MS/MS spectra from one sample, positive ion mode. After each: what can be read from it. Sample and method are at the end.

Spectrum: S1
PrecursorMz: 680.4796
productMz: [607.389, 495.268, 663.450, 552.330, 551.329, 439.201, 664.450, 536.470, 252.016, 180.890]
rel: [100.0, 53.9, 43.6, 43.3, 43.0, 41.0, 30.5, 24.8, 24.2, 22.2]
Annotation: Best ion formula, uncertain: C42H67NO4P+. Estimated probability 0.57. tR 9.5 min.
Peak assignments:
- 664.450: C41H63NO4P+ loss of CH4
- 663.450: C42H64O4P+ loss of NH3
- 607.389: C38H56O4P+ loss of C4H11N
- 551.329: C34H48O4P+
- 495.268: C30H40O4P+
- 439.201: C26H32O4P+

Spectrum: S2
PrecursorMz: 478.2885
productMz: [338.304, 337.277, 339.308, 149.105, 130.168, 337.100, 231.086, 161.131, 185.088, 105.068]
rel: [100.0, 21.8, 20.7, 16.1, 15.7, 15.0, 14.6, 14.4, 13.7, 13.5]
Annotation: Best ion formula, uncertain: C23H45NO7P+. A better scan would help confirm this. tR 6.4 min.

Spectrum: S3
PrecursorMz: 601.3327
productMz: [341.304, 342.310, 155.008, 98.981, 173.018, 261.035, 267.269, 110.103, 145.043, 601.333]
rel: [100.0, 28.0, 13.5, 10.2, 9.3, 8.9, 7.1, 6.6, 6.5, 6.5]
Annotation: Probably LPI 18:0, C27H53O12P, as [M+H]+. Estimated probability 0.74. tR 7.1 min.
Peak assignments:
- 601.333: C27H54O12P+ precursor
- 341.304: C21H41O3+
- 267.269: C18H35O+

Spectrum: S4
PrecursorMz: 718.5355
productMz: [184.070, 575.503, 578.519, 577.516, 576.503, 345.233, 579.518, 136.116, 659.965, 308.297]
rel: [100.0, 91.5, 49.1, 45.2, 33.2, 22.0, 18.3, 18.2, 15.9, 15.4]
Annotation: Best ion formula, uncertain: C39H77NO8P+. Estimated probability 0.80. tR 7.5 min.
Peak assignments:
- 577.516: C37H69O4+
- 575.503: C37H67O4+

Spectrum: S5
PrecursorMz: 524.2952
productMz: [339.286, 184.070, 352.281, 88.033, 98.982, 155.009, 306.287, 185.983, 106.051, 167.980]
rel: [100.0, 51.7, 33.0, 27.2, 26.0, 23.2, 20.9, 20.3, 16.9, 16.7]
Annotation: Ion formula C24H47NO9P+; adduct and structure open. A better scan would help confirm this. tR 6.7 min.

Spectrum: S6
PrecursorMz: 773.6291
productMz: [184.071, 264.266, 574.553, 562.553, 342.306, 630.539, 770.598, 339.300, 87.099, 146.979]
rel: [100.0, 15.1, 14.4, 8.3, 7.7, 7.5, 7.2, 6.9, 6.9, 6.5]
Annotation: Best ion formula, uncertain: C44H87NO7P+. The selected precursor is its M+1 isotope peak. Estimated probability 0.53. tR 9.1 min.

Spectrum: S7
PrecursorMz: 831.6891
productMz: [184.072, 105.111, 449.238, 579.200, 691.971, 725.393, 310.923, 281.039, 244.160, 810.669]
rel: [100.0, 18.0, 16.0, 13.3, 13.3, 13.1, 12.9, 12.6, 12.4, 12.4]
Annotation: Best ion formula, uncertain: C47H96N2O7P+. A better scan would help confirm this. tR 6.3 min.

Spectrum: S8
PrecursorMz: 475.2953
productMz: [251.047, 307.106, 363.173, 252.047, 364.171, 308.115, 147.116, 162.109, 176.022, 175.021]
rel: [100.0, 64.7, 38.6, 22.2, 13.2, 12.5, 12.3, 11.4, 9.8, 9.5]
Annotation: Best ion formula, uncertain: C28H44O4P+. Class: Organic phosphoric acids and derivatives. Estimated probability 0.78. tR 8.3 min.
Peak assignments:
- 363.173: C20H28O4P+
- 307.106: C16H20O4P+
- 147.116: C11H15+
Ranked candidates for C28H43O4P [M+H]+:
- CC(C)(C)CC(C)(C)c1ccc(OP(=O)(O)Oc2ccc(C(C)(C)CC(C)(C)C)cc2)cc1, p=0.20
- bis(2,4-ditert-butylphenyl) hydrogen phosphate, CC(C)(C)c1ccc(OP(=O)(O)Oc2ccc(C(C)(C)C)cc2C(C)(C)C)c(C(C)(C)C)c1, p=0.06
- bis(4-octylphenyl) hydrogen phosphate, CCCCCCCCc1ccc(OP(=O)(O)Oc2ccc(CCCCCCCC)cc2)cc1, p=0.04
- other, p=0.70

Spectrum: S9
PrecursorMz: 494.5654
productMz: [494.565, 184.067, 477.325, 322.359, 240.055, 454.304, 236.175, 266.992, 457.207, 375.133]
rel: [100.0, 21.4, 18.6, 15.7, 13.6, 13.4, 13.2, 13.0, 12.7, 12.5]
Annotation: Best ion formula, uncertain: C34H72N+. Much of the strong signal is not assigned to this ion. tR 8.6 min.

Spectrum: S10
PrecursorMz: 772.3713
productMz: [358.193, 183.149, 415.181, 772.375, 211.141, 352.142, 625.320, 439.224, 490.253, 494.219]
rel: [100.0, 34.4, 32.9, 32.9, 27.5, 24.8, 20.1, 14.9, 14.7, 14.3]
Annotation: Ion C33H54N7O14+, likely [M+H]+ of C33H53N7O14; structure open. A better scan would help confirm this. Estimated probability 0.87. tR 3.2 min.
Peak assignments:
- 772.375: C33H54N7O14+ precursor
- 183.149: C10H19N2O+

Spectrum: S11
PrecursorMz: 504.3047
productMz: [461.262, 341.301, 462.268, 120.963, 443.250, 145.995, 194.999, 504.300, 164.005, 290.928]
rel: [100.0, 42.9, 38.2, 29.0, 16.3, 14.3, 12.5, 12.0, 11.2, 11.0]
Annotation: Probably LPE 18:0, C23H48NO7P, as [M+Na]+. Estimated probability 0.74. tR 7.4 min.
Peak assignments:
- 504.300: C23H48NNaO7P+ precursor
- 461.262: C21H43NaO7P+ loss of C2H5N
- 443.250: C21H41NaO6P+ loss of C2H7NO

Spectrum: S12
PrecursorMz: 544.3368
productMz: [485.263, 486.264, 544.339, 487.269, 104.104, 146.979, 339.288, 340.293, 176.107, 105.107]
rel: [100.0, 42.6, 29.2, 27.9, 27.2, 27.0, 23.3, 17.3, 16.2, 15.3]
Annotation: Ion formula C26H52NNaO7P+; adduct and structure open. tR 6.9 min.

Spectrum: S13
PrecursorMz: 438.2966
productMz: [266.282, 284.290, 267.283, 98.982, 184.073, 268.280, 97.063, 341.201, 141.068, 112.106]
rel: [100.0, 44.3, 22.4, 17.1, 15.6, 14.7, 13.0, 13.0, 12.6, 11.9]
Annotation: Tentatively the lipid LPE O-16:1 (C21H44NO6P, [M+H]+). tR 6.9 min.

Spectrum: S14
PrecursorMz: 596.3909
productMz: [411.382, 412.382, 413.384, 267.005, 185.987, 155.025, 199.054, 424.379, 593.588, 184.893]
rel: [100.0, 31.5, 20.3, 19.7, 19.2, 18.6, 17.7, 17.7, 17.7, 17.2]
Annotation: Probably LPS 23:0, C29H58NO9P, as [M+H]+. A better scan would help confirm this. Estimated probability 0.77. tR 9.3 min.
Peak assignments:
- 424.379: C26H50NO3+
- 411.382: C26H51O3+

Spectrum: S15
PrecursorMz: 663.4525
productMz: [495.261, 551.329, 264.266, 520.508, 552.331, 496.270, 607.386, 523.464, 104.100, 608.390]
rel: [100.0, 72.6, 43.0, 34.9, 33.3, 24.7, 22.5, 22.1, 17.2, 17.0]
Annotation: Tentatively Tris(2,4-di-tert-butylphenyl)phosphate, CC(C)(C)c1ccc(OP(=O)(Oc2ccc(C(C)(C)C)cc2C(C)(C)C)Oc2ccc(C(C)(C)C)cc2C(C)(C)C)c(C(C)(C)C)c1 (C42H63O4P, [M+H]+). tR 9.1 min.

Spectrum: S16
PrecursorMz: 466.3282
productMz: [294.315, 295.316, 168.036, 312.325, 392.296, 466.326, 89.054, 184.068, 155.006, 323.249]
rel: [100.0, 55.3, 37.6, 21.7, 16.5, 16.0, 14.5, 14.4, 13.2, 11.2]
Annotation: Ion formula C23H49NO6P+; adduct and structure open. tR 7.6 min.

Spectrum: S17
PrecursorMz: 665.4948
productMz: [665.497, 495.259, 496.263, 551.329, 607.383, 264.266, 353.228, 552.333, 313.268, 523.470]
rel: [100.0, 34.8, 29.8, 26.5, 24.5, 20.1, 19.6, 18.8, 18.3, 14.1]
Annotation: Best ion formula, uncertain: C35H71NO8P+. The selected precursor is its M+1 isotope peak. tR 9.5 min.

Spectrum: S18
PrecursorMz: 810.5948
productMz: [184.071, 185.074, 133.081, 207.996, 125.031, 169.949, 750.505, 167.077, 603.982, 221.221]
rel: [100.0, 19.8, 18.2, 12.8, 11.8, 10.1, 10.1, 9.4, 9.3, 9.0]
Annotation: Best ion formula, uncertain: C46H85NO8P+. tR 7.3 min.

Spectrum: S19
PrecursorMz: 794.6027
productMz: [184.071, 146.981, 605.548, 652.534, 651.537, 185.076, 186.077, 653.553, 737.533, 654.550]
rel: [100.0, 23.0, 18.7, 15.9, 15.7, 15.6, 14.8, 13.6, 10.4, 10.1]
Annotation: Best ion formula, uncertain: C46H85NO7P+. tR 9.2 min.

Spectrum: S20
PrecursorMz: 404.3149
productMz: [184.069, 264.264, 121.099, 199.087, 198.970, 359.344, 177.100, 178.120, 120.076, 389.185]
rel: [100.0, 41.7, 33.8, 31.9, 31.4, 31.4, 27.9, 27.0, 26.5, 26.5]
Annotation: Best ion formula, uncertain: C25H42NO3+. Much of the strong signal is not assigned to this ion. tR 8.8 min.

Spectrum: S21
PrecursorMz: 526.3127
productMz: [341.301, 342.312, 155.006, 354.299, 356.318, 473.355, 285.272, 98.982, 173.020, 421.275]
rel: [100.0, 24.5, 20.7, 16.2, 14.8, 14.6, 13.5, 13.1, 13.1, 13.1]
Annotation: Tentatively the lipid LPS 18:0 (C24H48NO9P, [M+H]+). Estimated probability 0.57. tR 7.2 min.
Peak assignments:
- 354.299: C21H40NO3+
- 341.301: C21H41O3+
- 173.020: C3H10O6P+

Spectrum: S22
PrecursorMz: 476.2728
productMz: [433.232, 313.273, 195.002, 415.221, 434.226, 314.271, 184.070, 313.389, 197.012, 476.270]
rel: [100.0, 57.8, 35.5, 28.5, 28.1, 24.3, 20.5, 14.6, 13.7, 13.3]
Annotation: Tentatively the lipid LPE 16:0 (C21H44NO7P, [M+Na]+). Estimated probability 0.63. tR 6.7 min.
Peak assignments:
- 476.270: C21H44NNaO7P+ precursor
- 434.226: C18H38NNaO7P+ loss of C3H6
- 433.232: C19H39NaO7P+ loss of C2H5N
- 415.221: C19H37NaO6P+ loss of C2H7NO
- 313.273: C19H37O3+
- 195.002: C3H9NaO6P+

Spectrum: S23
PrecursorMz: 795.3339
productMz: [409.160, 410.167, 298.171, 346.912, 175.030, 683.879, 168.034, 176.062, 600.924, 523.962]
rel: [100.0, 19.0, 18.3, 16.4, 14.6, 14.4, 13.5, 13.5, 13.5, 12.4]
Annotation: Best ion formula, uncertain: C44H52NaO12+. Another ion of the same compound would help confirm this. tR 5.6 min.

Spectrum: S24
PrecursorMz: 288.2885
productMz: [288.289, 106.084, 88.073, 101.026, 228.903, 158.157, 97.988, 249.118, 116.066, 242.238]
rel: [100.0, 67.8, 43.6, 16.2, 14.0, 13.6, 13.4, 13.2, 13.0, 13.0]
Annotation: Best ion formula, uncertain: C17H38NO2+. Much of the strong signal is not assigned to this ion. tR 5.8 min.

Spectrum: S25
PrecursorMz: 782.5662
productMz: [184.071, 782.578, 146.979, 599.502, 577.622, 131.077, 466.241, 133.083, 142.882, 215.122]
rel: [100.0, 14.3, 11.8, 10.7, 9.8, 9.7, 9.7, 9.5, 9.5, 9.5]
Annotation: Best ion formula, uncertain: C44H81NO8P+. Class: Glycerophospholipids. Estimated probability 0.74. tR 7.0 min.
Peak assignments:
- 599.502: C39H67O4+

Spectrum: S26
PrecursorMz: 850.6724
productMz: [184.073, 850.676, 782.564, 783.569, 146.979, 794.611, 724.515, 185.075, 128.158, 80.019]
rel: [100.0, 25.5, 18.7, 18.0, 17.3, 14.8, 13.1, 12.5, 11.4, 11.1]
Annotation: Tentatively the lipid PC O-42:5 (C50H92NO7P, [M+H]+). A better scan would help confirm this. Estimated probability 0.67. tR 9.2 min.

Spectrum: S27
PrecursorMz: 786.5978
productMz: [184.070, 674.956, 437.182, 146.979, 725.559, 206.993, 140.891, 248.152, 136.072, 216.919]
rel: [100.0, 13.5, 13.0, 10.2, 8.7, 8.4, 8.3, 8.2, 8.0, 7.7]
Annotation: Best ion formula, uncertain: C44H85NO8P+. tR 6.4 min.

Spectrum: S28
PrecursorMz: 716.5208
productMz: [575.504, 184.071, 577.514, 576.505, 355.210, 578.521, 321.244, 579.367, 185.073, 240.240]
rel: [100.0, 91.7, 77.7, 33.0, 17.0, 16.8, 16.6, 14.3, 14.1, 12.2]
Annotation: Ion formula C39H75NO8P+; adduct and structure open. tR 7.9 min.

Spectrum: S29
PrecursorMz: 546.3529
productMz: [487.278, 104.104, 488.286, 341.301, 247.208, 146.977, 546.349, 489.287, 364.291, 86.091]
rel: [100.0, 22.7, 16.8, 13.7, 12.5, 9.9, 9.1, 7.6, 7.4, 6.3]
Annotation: Probably LPC 18:0, C26H54NO7P, as [M+Na]+. Estimated probability 0.86. tR 7.4 min.
Peak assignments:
- 546.349: C26H54NNaO7P+ precursor
- 487.278: C23H45NaO7P+ loss of C3H9N
- 341.301: C21H41O3+

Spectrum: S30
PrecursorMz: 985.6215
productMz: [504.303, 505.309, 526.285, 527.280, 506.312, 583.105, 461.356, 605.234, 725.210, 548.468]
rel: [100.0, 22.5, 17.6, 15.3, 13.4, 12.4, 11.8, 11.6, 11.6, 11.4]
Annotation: Best ion formula, uncertain: C46H96N2NaO14P2+. A better scan would help confirm this. Estimated probability 0.69. tR 7.4 min.

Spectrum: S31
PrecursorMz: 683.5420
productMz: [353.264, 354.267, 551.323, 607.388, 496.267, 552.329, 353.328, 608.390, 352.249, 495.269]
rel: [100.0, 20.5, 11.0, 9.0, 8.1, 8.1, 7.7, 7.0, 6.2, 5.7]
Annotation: Ion formula C38H76NaO8+; adduct and structure open. A better scan would help confirm this. Estimated probability 0.93. tR 8.4 min.

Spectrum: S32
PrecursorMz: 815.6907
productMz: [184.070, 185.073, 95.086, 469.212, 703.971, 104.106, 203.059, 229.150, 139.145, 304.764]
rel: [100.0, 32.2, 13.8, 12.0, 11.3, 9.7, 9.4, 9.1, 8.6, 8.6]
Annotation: By mass alone: 104.106 C5H14NO+, 95.086 C7H11+. tR 7.0 min.

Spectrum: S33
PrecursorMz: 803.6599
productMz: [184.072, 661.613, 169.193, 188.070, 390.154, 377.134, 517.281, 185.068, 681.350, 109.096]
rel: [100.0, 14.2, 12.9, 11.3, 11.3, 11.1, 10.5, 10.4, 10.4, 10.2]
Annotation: Tentatively the lipid SM 40:0;O4 (C45H93N2O8P, [M+H-H2O]+). A better scan would help confirm this. Estimated probability 0.69. tR 7.0 min.
Peak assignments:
- 188.070: C11H10NO2+
- 185.068: C4H14N2O4P+
- 169.193: C12H25+

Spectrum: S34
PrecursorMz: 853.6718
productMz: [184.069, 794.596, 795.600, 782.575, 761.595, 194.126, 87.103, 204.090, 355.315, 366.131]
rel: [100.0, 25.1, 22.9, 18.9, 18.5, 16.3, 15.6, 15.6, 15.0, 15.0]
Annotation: Best ion formula, uncertain: C47H95N2NaO7P+. Another ion of the same compound would help confirm this. Estimated probability 0.56. tR 8.2 min.
Peak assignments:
- 795.600: C43H85N2NaO7P+ loss of C4H10
- 794.596: C44H86NNaO7P+ loss of C3H9N

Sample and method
Species named by the depositors: Homo sapiens
MS platform: maXis
Preparation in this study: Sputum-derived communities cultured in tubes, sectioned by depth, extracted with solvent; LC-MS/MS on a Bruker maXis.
Material: sputum culture section
Data set: 3D WinCF Tubes
Tags: cystic fibrosis
Accession: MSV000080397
